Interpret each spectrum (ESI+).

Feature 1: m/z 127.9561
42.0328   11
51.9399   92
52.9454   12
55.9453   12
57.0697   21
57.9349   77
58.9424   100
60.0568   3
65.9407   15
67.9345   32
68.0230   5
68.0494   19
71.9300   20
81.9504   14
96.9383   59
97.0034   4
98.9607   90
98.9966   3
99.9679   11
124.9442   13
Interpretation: Reads as inorganic or metal-containing ion. Confidence 0.80.

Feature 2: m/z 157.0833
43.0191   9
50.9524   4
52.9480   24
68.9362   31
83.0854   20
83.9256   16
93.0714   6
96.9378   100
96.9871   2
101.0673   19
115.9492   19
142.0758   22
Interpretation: Reads as inorganic or metal-containing ion. This scan alone may not settle the call. Confidence 0.78.

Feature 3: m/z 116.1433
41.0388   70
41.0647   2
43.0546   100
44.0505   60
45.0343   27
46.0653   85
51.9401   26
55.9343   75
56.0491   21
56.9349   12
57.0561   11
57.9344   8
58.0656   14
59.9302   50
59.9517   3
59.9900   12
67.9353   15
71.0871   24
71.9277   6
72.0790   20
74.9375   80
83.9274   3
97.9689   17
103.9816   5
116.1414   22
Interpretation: Likely formula C7H17N ([M+H]+, ion C7H18N+).

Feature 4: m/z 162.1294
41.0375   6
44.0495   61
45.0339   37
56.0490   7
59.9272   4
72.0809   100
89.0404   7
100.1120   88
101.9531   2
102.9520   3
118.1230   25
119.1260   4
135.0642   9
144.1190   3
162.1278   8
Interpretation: Low-mass fragments fit 100.1120 C6H14N+, 72.0809 C4H10N+, 44.0495 C2H6N+.

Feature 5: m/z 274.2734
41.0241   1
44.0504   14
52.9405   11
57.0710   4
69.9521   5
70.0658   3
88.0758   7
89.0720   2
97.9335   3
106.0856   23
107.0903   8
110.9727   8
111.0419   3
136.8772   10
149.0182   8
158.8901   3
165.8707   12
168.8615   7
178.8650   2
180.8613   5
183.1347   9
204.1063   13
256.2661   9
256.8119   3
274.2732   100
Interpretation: The ion is C16H36NO2+.

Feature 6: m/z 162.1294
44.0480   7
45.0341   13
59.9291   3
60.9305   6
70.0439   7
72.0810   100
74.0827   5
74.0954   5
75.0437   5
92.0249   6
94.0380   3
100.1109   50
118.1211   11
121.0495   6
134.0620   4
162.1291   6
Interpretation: Low-mass fragments fit 100.1109 C6H14N+, 72.0810 C4H10N+.

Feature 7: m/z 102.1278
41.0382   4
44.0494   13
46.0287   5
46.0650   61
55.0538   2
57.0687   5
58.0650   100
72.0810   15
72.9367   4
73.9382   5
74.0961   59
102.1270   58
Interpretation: Likely Triethylamine, CCN(CC)CC (C6H15N, [M+H]+). Class: Organonitrogen compounds. Confidence 0.80.
Structure candidates for C6H15N [M+H]+, most likely first: Triethylamine, CCN(CC)CC 0.80 | none of these 0.20
Peaks: 41.0382 C3H5+ | 44.0494 C2H6N+ | 46.0650 C2H8N+ | 57.0687 C4H9+ | 58.0650 C3H8N+ | 72.0810 C4H10N+ | 74.0961 C4H12N+ | 102.1270 precursor

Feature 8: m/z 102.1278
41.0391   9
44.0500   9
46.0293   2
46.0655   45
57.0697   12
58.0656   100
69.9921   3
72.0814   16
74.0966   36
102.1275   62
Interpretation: Likely Triethylamine, CCN(CC)CC (C6H15N, [M+H]+). Confidence 0.80.
Structure candidates for C6H15N [M+H]+, most likely first: Triethylamine, CCN(CC)CC 0.80 | none of these 0.20
Peaks: 41.0391 C3H5+ | 44.0500 C2H6N+ | 46.0655 C2H8N+ | 57.0697 C4H9+ | 58.0656 C3H8N+ | 72.0814 C4H10N+ | 74.0966 C4H12N+ | 102.1275 precursor

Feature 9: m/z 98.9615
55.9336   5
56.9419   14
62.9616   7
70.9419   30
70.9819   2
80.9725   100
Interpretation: Reads as inorganic or metal-containing ion. Confidence 0.80.

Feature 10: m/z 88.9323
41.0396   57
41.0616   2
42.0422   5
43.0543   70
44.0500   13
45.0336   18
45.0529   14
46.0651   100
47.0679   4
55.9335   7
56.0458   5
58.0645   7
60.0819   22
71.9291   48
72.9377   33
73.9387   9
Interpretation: Probably not a sample metabolite as such: iron adduct ion, FeHO2+. Confidence 0.97.

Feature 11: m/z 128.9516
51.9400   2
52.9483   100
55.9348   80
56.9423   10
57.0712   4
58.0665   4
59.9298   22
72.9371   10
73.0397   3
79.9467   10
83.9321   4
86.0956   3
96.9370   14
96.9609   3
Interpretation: Reads as inorganic or metal-containing ion. Confidence 0.80.

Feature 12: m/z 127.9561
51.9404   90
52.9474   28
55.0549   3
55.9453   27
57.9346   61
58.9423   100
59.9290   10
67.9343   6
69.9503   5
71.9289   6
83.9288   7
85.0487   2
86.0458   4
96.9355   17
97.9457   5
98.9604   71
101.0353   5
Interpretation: Reads as inorganic or metal-containing ion. Confidence 0.80.

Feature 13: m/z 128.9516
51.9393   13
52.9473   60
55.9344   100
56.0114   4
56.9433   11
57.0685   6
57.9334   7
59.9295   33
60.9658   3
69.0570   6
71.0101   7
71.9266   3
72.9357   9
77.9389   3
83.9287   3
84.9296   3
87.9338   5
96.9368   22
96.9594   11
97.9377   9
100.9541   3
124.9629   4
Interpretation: Reads as inorganic or metal-containing ion. Confidence 0.80.

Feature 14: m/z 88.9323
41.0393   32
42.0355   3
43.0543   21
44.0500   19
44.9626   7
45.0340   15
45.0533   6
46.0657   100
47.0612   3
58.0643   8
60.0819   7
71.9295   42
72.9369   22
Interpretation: Probably not a sample metabolite as such: iron adduct ion, FeHO2+. Confidence 0.97.

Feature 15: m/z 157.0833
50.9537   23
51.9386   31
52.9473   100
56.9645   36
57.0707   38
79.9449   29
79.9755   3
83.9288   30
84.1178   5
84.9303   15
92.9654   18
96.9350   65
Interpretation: Reads as inorganic or metal-containing ion. Confidence 0.80.

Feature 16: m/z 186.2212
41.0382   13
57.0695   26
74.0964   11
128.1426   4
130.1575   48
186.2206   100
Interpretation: The ion is C12H28N+. Class: Organonitrogen compounds. Confidence 1.00.
Peaks: 41.0382 C3H5+ | 57.0695 C4H9+ | 74.0964 C4H12N+ | 128.1426 C8H18N+ | 186.2206 precursor

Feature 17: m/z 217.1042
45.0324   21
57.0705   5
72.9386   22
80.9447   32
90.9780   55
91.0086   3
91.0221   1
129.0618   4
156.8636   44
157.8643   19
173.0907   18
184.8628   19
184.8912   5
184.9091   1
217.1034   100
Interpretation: Low-mass fragments fit 57.0705 C4H9+, 45.0324 C2H5O+.

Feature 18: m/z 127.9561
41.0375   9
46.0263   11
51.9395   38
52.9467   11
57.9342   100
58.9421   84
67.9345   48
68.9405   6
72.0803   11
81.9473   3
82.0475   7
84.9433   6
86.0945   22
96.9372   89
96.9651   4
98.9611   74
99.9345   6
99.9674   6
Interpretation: Reads as inorganic or metal-containing ion. Confidence 0.80.

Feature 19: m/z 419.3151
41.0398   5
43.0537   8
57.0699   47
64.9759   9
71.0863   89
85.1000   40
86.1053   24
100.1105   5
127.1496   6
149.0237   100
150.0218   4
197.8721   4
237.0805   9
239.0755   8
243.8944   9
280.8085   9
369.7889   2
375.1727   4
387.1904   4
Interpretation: Ion formula probably C26H43O4+. The call may need more than this one scan. Confidence 0.76.
Peaks: 43.0537 C3H7+ | 57.0699 C4H9+ | 71.0863 C5H11+ | 85.1000 C6H13+ | 149.0237 C8H5O3+

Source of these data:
Organism: Homo sapiens
Acquired on: 6545 Q-TOF LC/MS
Title: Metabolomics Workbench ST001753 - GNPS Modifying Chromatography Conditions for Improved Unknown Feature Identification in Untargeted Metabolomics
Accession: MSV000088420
